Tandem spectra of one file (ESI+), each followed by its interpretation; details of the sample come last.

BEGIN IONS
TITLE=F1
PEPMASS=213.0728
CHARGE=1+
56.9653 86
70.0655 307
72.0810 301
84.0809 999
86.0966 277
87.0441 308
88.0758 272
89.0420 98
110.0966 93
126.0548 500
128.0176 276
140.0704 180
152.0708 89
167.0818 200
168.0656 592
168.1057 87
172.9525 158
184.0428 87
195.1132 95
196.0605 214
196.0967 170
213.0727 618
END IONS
Fragments with one fitting formula: 87.0441 C4H7O2+. No formula scored well. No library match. RT = 0.7 min

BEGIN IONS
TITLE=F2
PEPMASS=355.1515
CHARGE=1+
70.0653 427 C4H8N+
72.0811 95 C4H10N+
84.0809 454 C5H10N+
86.0964 264 C5H12N+
110.0713 208
116.0707 341 C5H10NO2+
118.0860 98 C5H12NO2+
122.0600 250 C7H8NO+
130.0320 93
130.0862 81 C6H12NO2+
147.0587 757
150.0547 506 C8H8NO2+
152.0706 999 C8H10NO2+
156.0770 187
164.0703 484 C9H10NO2+
170.0812 782 C8H12NO3+
173.1288 194 C8H17N2O2+
182.0810 438 C9H12NO3+
224.0893 531
302.1023 93 C16H16NO5+ (loss of 2 H2O + NH3)
319.1283 98 C16H19N2O5+ (loss of 2 H2O)
336.1385 175
END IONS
C16H23N2O7+; most likely C16H22N2O7 as [M+H]+. No structure assigned. RT = 0.7 min

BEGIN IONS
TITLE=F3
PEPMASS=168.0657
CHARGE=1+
56.9653 34
69.0702 648 C5H9+ (loss of C3HNO3)
70.0654 72 C4H8N+ (loss of C4H2O3)
70.0735 38
84.9598 999
95.0491 57 C6H7O+ (loss of C2H3NO2)
97.0649 44 C6H9O+ (loss of C2HNO2)
102.9703 218
112.0757 133 C6H10NO+ (loss of C2O2)
116.9658 49
120.9808 75
123.0440 312 C7H7O2+ (loss of CH3NO)
125.9864 28
126.0550 36
139.9822 39
140.0342 63 C6H6NO3+ (loss of C2H4)
140.0706 636 C7H10NO2+ (loss of CO)
141.0551 45 C7H9O3+ (loss of HCN)
141.0744 45
143.9968 59
150.0550 51 C8H8NO2+ (loss of H2O)
168.0653 153 C8H10NO3+ precursor
END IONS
Tentative composition C8H10NO3+. RT = 0.7 min

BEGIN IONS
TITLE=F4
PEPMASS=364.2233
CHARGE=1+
57.0704 183 C4H9+
60.0562 50
69.0704 45 C5H9+
70.0654 200 C4H8N+
72.0811 113 C4H10N+
84.0445 48 C4H6NO+
84.0809 280 C5H10N+
86.0351 217
86.0967 138 C5H12N+
110.0711 136 C5H8N3+
114.0662 491 C4H8N3O+
116.0706 70
121.1011 116
128.0700 49 C6H10NO2+
130.0865 119 C6H12NO2+
149.0236 120 C8H5O3+
156.0768 243 C6H10N3O2+
167.1066 488 C10H15O2+
278.1136 162 C13H16N3O4+ (loss of C6H14)
304.0914 58
318.2167 206 C18H28N3O2+ (loss of CH2O2)
364.2245 999 C19H30N3O4+ precursor
END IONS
Tentative composition C19H30N3O4+. A better scan would help confirm this. RT = 0.7 min

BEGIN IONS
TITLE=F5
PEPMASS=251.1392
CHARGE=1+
55.0548 53 C4H7+
70.0654 119 C4H8N+
72.0812 142 C4H10N+
84.0445 52 C4H6NO+
84.0808 367 C5H10N+
86.0964 242 C5H12N+
101.0598 133 C5H9O2+
104.1070 441 C5H14NO+
112.0757 139 C6H10NO+
114.0662 999
116.0705 187
121.0648 53 C8H9O+
132.0112 152
132.1018 67 C6H14NO2+
155.0704 56 C8H11O3+ (loss of C5H8N2)
163.0392 61 C9H7O3+ (loss of C4H12N2)
179.1547 60 C11H19N2+ (loss of C2O3)
206.1653 70
233.0926 139
234.1133 188 C13H16NO3+ (loss of NH3)
235.1440 59
251.1393 668 C13H19N2O3+ precursor
END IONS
Tentative composition C13H19N2O3+. RT = 0.7 min

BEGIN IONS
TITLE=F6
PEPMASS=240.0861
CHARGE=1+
70.0654 402 C4H8N+
72.0810 139 C4H10N+
84.0809 712 C5H10N+
86.0965 211
87.0440 550 C4H7O2+
113.0708 300
126.0546 253 C6H8NO2+
140.0706 341 C7H10NO2+
144.1017 135
152.0703 233 C8H10NO2+ (loss of C3H4O3)
154.0499 310 C7H8NO3+ (loss of C4H6O2)
155.1183 999
163.0753 246 C10H11O2+ (loss of CH3NO3)
178.0862 275 C10H12NO2+ (loss of CH2O3)
194.0808 885 C10H12NO3+ (loss of CH2O2)
194.9436 354
204.0653 426 C11H10NO3+ (loss of 2 H2O)
217.9585 238
222.0768 341 C11H12NO4+ (loss of H2O)
222.1123 207
224.1027 311
240.0850 610 C11H14NO5+ precursor
END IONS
Tentative composition C11H14NO5+. RT = 0.7 min

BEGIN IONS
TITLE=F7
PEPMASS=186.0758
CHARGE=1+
55.9349 304
69.0702 405 C5H9+
70.0655 103 C4H8N+
84.0445 136 C4H6NO+
84.0809 125 C5H10N+
84.9598 272
86.0965 116 C5H12N+ (loss of C3O4)
88.0216 156
90.9476 98
105.9349 196
117.9797 119
123.9455 195
126.0549 400 C6H8NO2+ (loss of C2H4O2)
128.9506 202
130.0991 134
135.9455 111
140.0705 999 C7H10NO2+ (loss of CH2O2)
145.1332 107
146.9611 102
163.9403 348
168.0655 904 C8H10NO3+ (loss of H2O)
181.9508 187
END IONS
C8H12NO4+; most likely C8H11NO4 as [M+H]+. No structure assigned. RT = 0.7 min

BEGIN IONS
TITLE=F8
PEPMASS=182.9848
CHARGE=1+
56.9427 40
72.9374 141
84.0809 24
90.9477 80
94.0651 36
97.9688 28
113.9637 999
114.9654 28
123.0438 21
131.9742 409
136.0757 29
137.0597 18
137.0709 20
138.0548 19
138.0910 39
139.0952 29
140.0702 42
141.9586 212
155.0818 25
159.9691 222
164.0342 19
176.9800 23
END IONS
Reads as inorganic or metal-containing ion. RT = 0.7 min

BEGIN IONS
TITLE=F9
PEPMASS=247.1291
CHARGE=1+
56.0500 118 C3H6N+
70.0290 217 C3H4NO+
70.0655 841 C4H8N+
74.0239 123 C2H4NO2+
84.0807 206 C5H10N+
86.0965 999 C5H12N+
87.0554 111 C3H7N2O+
88.0393 109 C3H6NO2+
104.0529 312
107.0490 142 C7H7O+
112.0870 433
116.0706 414 C5H10NO2+
121.0646 186 C8H9O+
124.0869 191
132.1018 606 C6H14NO2+
135.0437 97 C8H7O2+
144.0805 152
148.0869 125
171.0652 98 C8H11O4+ (loss of C2H8N2O)
175.1438 98 C8H19N2O2+ (loss of C2O3)
201.1233 525 C9H17N2O3+ (loss of CH2O2)
231.0690 133
END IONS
[M+H]+ of C10H18N2O5; probably aspartylleucine, CC(C)CC(NC(=O)C(N)CC(=O)O)C(=O)O or a near isomer. Likely class: Carboxylic acids and derivatives. A better scan would help confirm this. RT = 0.7 min.
Possible structures for C10H18N2O5 [M+H]+ (probability): aspartylleucine, CC(C)CC(NC(=O)C(N)CC(=O)O)C(=O)O, p=0.22; Asp-Ile, CCC(C)C(NC(=O)C(N)CC(=O)O)C(=O)O, p=0.11; other, p=0.67

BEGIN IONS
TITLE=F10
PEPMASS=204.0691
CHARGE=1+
55.0547 46 C4H7+
58.9954 40
60.0449 41 C2H6NO+
73.0650 67 C4H9O+
82.0652 378 C5H8N+
84.0443 29
84.0808 58 C5H10N+
86.0059 135 C3H4NS+
86.0965 88 C5H12N+
86.9900 55 C3H3OS+
100.0393 44 C4H6NO2+
105.0005 82 C3H5O2S+ (loss of C5H9NO)
120.0807 39
126.0552 45 C6H8NO2+ (loss of C2H6OS)
129.1385 39
132.0114 134 C4H6NO2S+ (loss of C4H8O)
140.0528 328 C7H10NS+ (loss of CH2O2 + H2O)
168.1017 39
186.0582 999 C8H12NO2S+ (loss of H2O)
186.1122 73
187.0613 116
204.0689 402 C8H14NO3S+ precursor
END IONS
C8H14NO3S+; most likely C8H13NO3S as [M+H]+. No structure assigned. Likely class: Carboxylic acids and derivatives. RT = 0.7 min

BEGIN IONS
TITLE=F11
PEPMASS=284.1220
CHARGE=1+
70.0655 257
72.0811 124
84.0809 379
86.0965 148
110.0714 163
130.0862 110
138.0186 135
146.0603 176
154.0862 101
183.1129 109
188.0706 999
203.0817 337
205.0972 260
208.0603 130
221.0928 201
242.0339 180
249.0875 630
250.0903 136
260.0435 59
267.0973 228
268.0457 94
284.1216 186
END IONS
Likely calcium adduct ion: CaC9H26NO4S+. RT = 0.7 min

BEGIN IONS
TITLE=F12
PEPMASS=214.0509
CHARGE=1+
70.0654 999 C4H8N+
72.0811 299 C4H10N+
84.0809 728 C5H10N+
84.9599 426
86.0601 172 C4H8NO+
86.0967 486 C5H12N+
87.0442 161 C4H7O2+
95.0855 104 C7H11+
107.0490 233 C7H7O+
137.0595 101
151.0754 435
155.0705 652
158.9276 264
168.0653 262
168.1059 224
172.9531 146
176.9384 226
179.0701 183
196.0968 349
197.0804 253
204.9341 166
214.0516 739 C7H13NNaO3S+ precursor
END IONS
Tentatively 3-(2-acetamidoethylsulfanyl)propanoic acid, CC(=O)NCCSCCC(=O)O (C7H13NO3S, [M+Na]+). Another ion of the same compound would help confirm this. RT = 0.7 min

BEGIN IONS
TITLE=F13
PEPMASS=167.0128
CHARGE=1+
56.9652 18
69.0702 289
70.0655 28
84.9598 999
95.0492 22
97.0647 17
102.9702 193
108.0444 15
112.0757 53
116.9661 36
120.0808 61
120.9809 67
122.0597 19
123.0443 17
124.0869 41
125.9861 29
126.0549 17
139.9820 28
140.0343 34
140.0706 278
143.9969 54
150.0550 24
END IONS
Likely calcium adduct ion: CaC5H7N2O2+. RT = 0.8 min

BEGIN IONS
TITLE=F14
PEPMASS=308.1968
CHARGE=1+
60.0449 53 C2H6NO+
60.0813 52 C3H10N+
70.0655 158 C4H8N+
72.0810 71 C4H10N+
84.0444 51 C4H6NO+
84.0809 873 C5H10N+
86.0965 226 C5H12N+
98.0965 134 C6H12N+
102.0913 62 C5H12NO+
116.0708 70 C5H10NO2+
122.0709 64 C6H8N3+
123.0794 69
126.0914 114 C7H12NO+
130.0862 282 C6H12NO2+
137.1072 70 C8H13N2+
146.0598 74 C9H8NO+
148.0038 145
152.0702 61 C8H10NO2+
172.0967 54 C8H14NO3+
188.0723 70
291.1309 54
308.1957 999 C16H26N3O3+ precursor
END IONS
Tentative composition C16H26N3O3+. A better scan would help confirm this. RT = 0.8 min

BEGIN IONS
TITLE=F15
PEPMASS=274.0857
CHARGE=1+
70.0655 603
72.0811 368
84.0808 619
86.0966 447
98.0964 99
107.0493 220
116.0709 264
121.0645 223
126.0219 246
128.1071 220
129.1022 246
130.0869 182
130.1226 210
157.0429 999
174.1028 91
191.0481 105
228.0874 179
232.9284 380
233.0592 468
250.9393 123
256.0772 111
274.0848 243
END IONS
Tentative composition C18H12NO2+. A better scan would help confirm this. RT = 0.8 min

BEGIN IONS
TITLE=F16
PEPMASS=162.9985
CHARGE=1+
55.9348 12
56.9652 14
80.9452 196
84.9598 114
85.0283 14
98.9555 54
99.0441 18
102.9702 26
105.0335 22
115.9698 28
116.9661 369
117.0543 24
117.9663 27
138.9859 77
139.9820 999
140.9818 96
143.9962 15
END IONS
Reads as inorganic or metal-containing ion. RT = 0.8 min

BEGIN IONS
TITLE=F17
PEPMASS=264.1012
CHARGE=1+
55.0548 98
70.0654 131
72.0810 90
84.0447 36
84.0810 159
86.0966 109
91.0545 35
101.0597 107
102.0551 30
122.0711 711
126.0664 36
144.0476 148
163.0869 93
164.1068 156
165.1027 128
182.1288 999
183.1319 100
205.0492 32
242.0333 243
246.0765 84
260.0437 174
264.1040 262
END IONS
Fragments with one fitting formula: 86.0966 C5H12N+, 84.0810 C5H10N+, 72.0810 C4H10N+, 70.0654 C4H8N+, 55.0548 C4H7+. Commonly read as 84.0810 (lysine or pipecolate immonium), though other structures fit. Formula candidates: C9H18N3O4S+ 0.16. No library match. RT = 0.8 min

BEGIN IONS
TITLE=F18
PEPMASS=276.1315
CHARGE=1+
60.0449 73 C2H6NO+
70.0654 310 C4H8N+
72.0811 198 C4H10N+
82.0653 64 C5H8N+
84.0809 999 C5H10N+
86.0967 286 C5H12N+
100.0756 550 C5H10NO+
116.0705 147 C5H10NO2+
118.0861 752 C5H12NO2+
121.0647 72 C8H9O+
123.0438 61 C7H7O2+
130.0861 677 C6H12NO2+
130.1225 162 C7H16NO+
132.1018 84 C6H14NO2+
136.0756 78 C8H10NO+
144.0806 159 C10H10N+
147.0552 326 C8H7N2O+
151.0388 72 C8H7O3+
189.1232 69 C8H17N2O3+ (loss of C4H2NNa)
191.0481 71
233.0594 238
276.1306 439 C12H19N3NaO3+ precursor
END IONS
C12H19N3NaO3+; most likely C12H19N3O3 as [M+Na]+. No structure assigned. Likely class: Carboxylic acids and derivatives. Another ion of the same compound would help confirm this. RT = 0.8 min

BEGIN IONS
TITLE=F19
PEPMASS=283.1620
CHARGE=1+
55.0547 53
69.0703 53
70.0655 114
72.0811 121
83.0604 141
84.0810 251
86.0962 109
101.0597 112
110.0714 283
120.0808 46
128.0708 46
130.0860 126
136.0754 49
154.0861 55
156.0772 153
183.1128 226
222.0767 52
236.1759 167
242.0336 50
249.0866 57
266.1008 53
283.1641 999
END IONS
Fragments with one fitting formula: 86.0962 C5H12N+, 84.0810 C5H10N+, 83.0604 C4H7N2+, 72.0811 C4H10N+, 70.0655 C4H8N+, 69.0703 C5H9+, 55.0547 C4H7+. Commonly read as 86.0962 (leucine or isoleucine immonium), 84.0810 (lysine or pipecolate immonium), 70.0655 (proline immonium), though other structures fit. No formula scored well. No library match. RT = 0.8 min

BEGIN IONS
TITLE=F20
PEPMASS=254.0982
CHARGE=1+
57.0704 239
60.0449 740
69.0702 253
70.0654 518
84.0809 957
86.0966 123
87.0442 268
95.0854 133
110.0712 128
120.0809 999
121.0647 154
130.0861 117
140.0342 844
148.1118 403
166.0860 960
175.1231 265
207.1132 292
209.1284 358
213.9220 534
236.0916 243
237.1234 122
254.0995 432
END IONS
Fragments with one fitting formula: 95.0854 C7H11+, 87.0442 C4H7O2+, 86.0966 C5H12N+, 84.0809 C5H10N+, 70.0654 C4H8N+, 69.0702 C5H9+, 60.0449 C2H6NO+, 57.0704 C4H9+. Commonly read as 84.0809 (lysine or pipecolate immonium), 70.0654 (proline immonium), though other structures fit. No formula scored well. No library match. RT = 0.8 min

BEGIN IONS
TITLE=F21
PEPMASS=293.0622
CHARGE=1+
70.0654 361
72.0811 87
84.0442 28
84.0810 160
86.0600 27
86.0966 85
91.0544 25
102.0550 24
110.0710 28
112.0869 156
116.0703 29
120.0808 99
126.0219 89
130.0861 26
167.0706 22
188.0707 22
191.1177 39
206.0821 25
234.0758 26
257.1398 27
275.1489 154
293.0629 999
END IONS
Fragments with one fitting formula: 116.0703 C5H10NO2+, 102.0550 C4H8NO2+, 91.0544 C7H7+, 86.0966 C5H12N+, 86.0600 C4H8NO+, 84.0810 C5H10N+, 84.0442 C4H6NO+, 72.0811 C4H10N+, 70.0654 C4H8N+. Commonly read as 86.0966 (leucine or isoleucine immonium), 84.0810 (lysine or pipecolate immonium), 70.0654 (proline immonium), though other structures fit. No formula scored well. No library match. RT = 0.8 min

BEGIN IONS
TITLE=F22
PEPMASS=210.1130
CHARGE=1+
70.0655 204 C4H8N+
84.0810 347 C5H10N+
86.0963 139 C5H12N+
87.0442 368 C4H7O2+
105.0699 82 C8H9+
107.0490 72 C7H7O+
110.0600 183 C6H8NO+
110.0712 79
119.0852 81 C9H11+ (loss of C2H5NO3)
124.0759 648 C7H10NO+ (loss of C4H6O2)
126.0221 127
147.1164 78
149.0960 81 C10H13O+ (loss of CH3NO2)
150.0662 171
152.0066 75
156.1155 330
165.0546 250 C9H9O3+ (loss of C2H7N)
167.0697 152 C9H11O3+ (loss of C2H5N)
168.0766 163
192.1020 192 C11H14NO2+ (loss of H2O)
203.9384 163
210.1118 999 C11H16NO3+ precursor
END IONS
C11H16NO3+; most likely C11H15NO3 as [M+H]+. No structure assigned. RT = 0.8 min

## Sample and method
Organism: Mus musculus
Acquired on: Q Exactive
Preparation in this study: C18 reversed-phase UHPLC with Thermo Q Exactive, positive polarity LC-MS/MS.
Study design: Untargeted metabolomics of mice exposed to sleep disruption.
This injection: treatment: sleep disruption (group not specified); method: C18 reversed-phase UHPLC, positive mode, Q Exactive; strain: C57BL/6N
Study: ONR MouseStudy
Tags: Sleep disruption
MassIVE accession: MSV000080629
